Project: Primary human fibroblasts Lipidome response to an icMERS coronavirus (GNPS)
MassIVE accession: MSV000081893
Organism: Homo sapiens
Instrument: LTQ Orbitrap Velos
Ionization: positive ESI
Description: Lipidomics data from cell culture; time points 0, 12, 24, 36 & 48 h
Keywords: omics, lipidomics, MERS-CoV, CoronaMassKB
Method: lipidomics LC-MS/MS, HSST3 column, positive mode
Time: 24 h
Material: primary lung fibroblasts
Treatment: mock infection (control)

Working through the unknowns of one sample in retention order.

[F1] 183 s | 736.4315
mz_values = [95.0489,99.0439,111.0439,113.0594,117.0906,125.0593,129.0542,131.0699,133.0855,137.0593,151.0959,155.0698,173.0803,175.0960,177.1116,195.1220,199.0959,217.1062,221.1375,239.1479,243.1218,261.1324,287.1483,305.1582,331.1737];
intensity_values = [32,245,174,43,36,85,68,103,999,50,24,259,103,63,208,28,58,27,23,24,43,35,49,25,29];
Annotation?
Best ion formula, uncertain: C32H66NO17+.
Annotated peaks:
99.0439 C5H7O2+
111.0439 C6H7O2+
113.0594 C6H9O2+
125.0593 C7H9O2+
129.0542 C6H9O3+
131.0699 C6H11O3+
133.0855 C6H13O3+
137.0593 C8H9O2+
155.0698 C8H11O3+
173.0803 C8H13O4+
175.0960 C8H15O4+
177.1116 C8H17O4+
199.0959 C10H15O4+
243.1218 C12H19O5+
287.1483 C14H23O6+

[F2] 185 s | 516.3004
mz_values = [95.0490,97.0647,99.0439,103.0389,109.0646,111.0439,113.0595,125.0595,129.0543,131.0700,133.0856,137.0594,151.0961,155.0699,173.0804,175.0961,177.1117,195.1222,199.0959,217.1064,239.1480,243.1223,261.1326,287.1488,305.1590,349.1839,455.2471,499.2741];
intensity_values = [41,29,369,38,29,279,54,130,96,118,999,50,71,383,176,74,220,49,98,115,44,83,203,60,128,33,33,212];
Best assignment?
Likely formula C22H42O12 ([M+NH4]+, ion C22H46NO12+).
Chance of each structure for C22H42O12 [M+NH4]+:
OCCOCCOCCOCCOC1COC2C(OCCOCCOCCOCCO)COC12 (11%)
O=C(CCCCC(=O)OCCOCCOCCOCCO)OCCOCCOCCOCCO (5%)
other (84%)
Annotated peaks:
95.0490 C6H7O+
99.0439 C5H7O2+
111.0439 C6H7O2+
113.0595 C6H9O2+
125.0595 C7H9O2+
129.0543 C6H9O3+
131.0700 C6H11O3+
133.0856 C6H13O3+
137.0594 C8H9O2+
151.0961 C6H15O4+
155.0699 C8H11O3+
173.0804 C8H13O4+
175.0961 C8H15O4+
177.1117 C8H17O4+
195.1222 C8H19O5+
199.0959 C10H15O4+
217.1064 C10H17O5+
239.1480 C10H23O6+
243.1223 C12H19O5+
261.1326 C12H21O6+
499.2741 C22H43O12+

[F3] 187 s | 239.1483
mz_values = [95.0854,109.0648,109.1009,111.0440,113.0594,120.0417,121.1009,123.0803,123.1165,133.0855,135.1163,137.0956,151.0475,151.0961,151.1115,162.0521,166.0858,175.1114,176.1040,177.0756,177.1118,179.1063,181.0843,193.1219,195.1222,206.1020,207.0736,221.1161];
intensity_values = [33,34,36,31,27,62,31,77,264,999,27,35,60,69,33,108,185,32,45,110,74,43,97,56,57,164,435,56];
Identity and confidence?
Likely pentaethylene glycol, OCCOCCOCCOCCOCCO or a close isomer (C10H22O6, [M+H]+).
Chance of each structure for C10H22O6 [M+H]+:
pentaethylene glycol, OCCOCCOCCOCCOCCO (47%)
other (53%)
Annotated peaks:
123.0803 C8H11O+
123.1165 C9H15+
133.0855 C6H13O3+
151.0961 C6H15O4+
177.0756 C7H13O5+
177.1118 C8H17O4+
195.1222 C8H19O5+

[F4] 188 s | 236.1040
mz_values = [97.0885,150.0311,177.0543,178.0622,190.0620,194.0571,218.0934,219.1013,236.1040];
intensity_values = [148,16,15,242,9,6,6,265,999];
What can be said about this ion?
Ranked ion formulas (unconfirmed): C14H15NNaO+, score 0.12; C9H19NO4P+, score 0.10. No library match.

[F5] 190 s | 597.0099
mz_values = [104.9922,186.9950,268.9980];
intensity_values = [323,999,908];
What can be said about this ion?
Reads as salt cluster ion (C14H21O14Na8+).

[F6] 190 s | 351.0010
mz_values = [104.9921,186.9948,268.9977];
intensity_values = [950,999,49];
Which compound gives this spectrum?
Reads as salt cluster ion (C8H12O8Na5+).

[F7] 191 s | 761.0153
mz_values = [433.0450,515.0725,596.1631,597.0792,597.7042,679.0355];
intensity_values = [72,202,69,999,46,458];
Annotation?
Reads as salt cluster ion (C18H27O18Na10+). This scan alone may not settle the call.

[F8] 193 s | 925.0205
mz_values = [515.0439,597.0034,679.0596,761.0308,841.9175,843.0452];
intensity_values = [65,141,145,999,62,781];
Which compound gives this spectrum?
Reads as salt cluster ion (C22H33O22Na12+). This scan alone may not settle the call.

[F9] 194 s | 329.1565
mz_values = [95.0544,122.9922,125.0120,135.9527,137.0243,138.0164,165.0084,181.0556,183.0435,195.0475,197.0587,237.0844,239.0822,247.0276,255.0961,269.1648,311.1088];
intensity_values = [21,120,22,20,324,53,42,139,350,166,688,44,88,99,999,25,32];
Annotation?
Best ion formula, uncertain: C14H26NaO7+. This scan alone may not settle the call. Some main peaks are unassigned, so the spectrum may be mixed.

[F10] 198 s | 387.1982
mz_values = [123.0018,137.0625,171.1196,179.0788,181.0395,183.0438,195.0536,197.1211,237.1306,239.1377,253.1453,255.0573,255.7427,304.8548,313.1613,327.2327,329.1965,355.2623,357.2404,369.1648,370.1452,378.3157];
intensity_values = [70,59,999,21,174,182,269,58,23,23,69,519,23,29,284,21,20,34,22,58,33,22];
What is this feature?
Best ion formula, uncertain: C17H32NaO8+. This scan alone may not settle the call. Some main peaks are unassigned, so the spectrum may be mixed.

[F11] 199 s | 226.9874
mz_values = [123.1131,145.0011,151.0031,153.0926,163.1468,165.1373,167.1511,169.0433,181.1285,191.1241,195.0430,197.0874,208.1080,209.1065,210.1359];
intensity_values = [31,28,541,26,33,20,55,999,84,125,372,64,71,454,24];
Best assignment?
Reads as salt cluster ion (C4H7O5Na4+). This scan alone may not settle the call.

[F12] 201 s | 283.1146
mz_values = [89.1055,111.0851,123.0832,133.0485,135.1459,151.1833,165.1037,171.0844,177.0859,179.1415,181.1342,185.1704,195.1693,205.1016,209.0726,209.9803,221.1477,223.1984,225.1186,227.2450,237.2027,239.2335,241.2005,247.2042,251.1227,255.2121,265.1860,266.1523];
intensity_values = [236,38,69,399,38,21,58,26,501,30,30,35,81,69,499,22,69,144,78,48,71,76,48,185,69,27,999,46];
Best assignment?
The ion is C12H20NaO6+. This scan alone may not settle the call. Some main peaks are unassigned, so the spectrum may be mixed.

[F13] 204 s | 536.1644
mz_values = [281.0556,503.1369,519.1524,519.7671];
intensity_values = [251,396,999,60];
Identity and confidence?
Likely siloxane background ion. This scan alone may not settle the call.

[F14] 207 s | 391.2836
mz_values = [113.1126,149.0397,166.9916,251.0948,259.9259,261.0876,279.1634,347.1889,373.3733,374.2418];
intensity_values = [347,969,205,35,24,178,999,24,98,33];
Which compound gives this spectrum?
Best ion formula, uncertain: C24H39O4+. This scan alone may not settle the call. Some main peaks are unassigned, so the spectrum may be mixed.

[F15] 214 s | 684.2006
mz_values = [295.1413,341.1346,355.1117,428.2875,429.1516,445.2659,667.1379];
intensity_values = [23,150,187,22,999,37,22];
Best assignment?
Likely siloxane background ion. This scan alone may not settle the call.

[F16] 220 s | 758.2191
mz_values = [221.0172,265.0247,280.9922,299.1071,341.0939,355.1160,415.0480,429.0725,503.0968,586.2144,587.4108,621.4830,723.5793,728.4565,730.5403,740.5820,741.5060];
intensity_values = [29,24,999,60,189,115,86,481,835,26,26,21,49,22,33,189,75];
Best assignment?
Likely siloxane background ion. This scan alone may not settle the call.

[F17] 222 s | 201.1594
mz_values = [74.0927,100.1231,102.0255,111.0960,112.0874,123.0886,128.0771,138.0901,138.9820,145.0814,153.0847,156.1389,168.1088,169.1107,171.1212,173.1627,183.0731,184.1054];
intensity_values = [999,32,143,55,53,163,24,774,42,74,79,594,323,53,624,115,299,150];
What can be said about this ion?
Best ion formula, uncertain: C10H21N2O2+. This scan alone may not settle the call. Some main peaks are unassigned, so the spectrum may be mixed.

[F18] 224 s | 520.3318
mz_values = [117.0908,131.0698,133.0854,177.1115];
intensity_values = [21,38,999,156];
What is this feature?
Likely undecaethylene glycol, OCCOCCOCCOCCOCCOCCOCCOCCOCCOCCOCCO (C22H46O12, [M+NH4]+). Class: Organooxygen compounds.
Chance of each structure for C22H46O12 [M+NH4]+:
undecaethylene glycol, OCCOCCOCCOCCOCCOCCOCCOCCOCCOCCOCCO (87%)
other (13%)
Annotated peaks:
133.0854 C6H13O3+ (piece *CCOCCOCCO)
177.1115 C8H17O4+ (piece *CCOCCOCCOCCO)

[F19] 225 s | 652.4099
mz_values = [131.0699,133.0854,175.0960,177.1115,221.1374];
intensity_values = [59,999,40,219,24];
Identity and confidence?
Likely HO-PEG14-OH, OCCOCCOCCOCCOCCOCCOCCOCCOCCOCCOCCOCCOCCOCCO (C28H58O15, [M+NH4]+).
Chance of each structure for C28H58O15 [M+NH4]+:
HO-PEG14-OH, OCCOCCOCCOCCOCCOCCOCCOCCOCCOCCOCCOCCOCCOCCO (82%)
other (18%)
Annotated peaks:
131.0699 C6H11O3+
133.0854 C6H13O3+ (piece *CCOCCOCCO)
175.0960 C8H15O4+
177.1115 C8H17O4+ (piece *CCOCCOCCOCCO)
